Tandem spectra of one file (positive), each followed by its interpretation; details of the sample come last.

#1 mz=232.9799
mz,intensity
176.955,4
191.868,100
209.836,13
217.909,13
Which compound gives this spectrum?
Likely inorganic or metal-containing ion. A better scan would help confirm this. RT 1411 s. Collision energy 35.

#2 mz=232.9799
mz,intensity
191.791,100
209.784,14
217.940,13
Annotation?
Likely inorganic or metal-containing ion. RT 1414 s. Collision energy 35.

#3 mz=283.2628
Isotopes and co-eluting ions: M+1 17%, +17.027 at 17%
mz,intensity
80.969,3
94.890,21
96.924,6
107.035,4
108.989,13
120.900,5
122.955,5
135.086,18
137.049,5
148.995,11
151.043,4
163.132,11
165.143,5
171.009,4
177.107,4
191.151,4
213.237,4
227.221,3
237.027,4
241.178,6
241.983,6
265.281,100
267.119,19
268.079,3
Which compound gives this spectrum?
Best ion formula, uncertain: C18H35O2+. Some main peaks are unassigned, so the spectrum may be mixed. RT 1427 s. Collision energy 35.

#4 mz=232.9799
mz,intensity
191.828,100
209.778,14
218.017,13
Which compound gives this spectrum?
Likely inorganic or metal-containing ion. A better scan would help confirm this. RT 1437 s. Collision energy 35.

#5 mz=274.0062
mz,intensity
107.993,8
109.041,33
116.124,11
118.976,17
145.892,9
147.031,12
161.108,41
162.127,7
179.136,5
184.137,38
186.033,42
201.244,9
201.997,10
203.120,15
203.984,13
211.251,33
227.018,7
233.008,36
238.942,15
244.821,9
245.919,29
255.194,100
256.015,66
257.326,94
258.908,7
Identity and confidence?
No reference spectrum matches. No formula scored well. RT 1439 s. Collision energy 35.

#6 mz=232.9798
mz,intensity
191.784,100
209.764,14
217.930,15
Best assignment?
Likely inorganic or metal-containing ion. RT 1441 s. Collision energy 35.

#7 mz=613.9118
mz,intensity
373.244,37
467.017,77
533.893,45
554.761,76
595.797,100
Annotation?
Likely inorganic or metal-containing ion. The spectrum may be mixed. RT 1447 s. Collision energy 35.

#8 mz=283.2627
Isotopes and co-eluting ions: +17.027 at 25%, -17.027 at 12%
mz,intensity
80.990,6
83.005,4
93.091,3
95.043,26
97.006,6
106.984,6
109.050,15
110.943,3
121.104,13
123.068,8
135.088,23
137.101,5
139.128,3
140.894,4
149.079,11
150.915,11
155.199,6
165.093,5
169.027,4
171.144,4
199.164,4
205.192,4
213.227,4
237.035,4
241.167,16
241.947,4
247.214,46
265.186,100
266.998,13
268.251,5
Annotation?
Best ion formula, uncertain: C18H35O2+. Some main peaks are unassigned, so the spectrum may be mixed. RT 1456 s. Collision energy 35.

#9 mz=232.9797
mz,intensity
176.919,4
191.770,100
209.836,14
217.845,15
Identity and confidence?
Likely inorganic or metal-containing ion. RT 1463 s. Collision energy 35.

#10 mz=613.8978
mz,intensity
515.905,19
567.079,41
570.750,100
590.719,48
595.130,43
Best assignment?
Likely inorganic or metal-containing ion. The spectrum may be mixed. RT 1464 s. Collision energy 35.

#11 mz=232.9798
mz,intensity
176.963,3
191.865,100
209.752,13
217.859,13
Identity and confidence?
Likely inorganic or metal-containing ion. A better scan would help confirm this. RT 1466 s. Collision energy 35.

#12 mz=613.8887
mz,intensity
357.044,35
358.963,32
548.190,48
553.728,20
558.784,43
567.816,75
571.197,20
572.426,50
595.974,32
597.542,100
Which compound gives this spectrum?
Likely inorganic or metal-containing ion. RT 1484 s. Collision energy 35.

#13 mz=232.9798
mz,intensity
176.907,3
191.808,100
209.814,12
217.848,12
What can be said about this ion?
Likely inorganic or metal-containing ion. RT 1492 s. Collision energy 35.

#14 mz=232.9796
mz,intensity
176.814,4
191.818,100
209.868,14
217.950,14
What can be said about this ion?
Likely inorganic or metal-containing ion. RT 1494 s. Collision energy 35.

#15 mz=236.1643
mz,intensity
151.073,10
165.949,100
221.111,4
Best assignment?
Best ion formula, uncertain: C14H22NO2+. A better scan would help confirm this. Some main peaks are unassigned, so the spectrum may be mixed. RT 1502 s. Collision energy 35.

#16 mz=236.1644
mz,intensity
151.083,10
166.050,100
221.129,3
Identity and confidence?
Best ion formula, uncertain: C14H22NO2+. A better scan would help confirm this. Some main peaks are unassigned, so the spectrum may be mixed. RT 1506 s. Collision energy 35.

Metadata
MS platform: LTQ-FT (Thermo Fisher Scientific)
This injection: a blank or control run
Data set: LC-MS analysis of parsley
